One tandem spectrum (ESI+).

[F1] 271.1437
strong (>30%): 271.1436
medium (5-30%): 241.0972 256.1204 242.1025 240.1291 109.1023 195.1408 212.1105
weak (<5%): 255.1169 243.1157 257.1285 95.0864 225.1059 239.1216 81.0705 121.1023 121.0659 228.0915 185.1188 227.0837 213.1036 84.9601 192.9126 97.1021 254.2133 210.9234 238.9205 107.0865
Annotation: Fragment formulas: 257.1285 C15H17N2O2+, 241.0972 C14H13N2O2+, 95.0864 C7H11+, 81.0705 C6H9+. Tentative composition C16H19N2O2+. Confidence 0.51. Eluted at 4.4 min.

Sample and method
Organism or sample type: Zea mays
Instrument: Q-Exactive
Preparation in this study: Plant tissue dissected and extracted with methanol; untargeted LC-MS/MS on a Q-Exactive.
Extract: methanol
Material: corn plant tissue
Treatment: untreated control
Study: Corn-Bacillus Interaction V
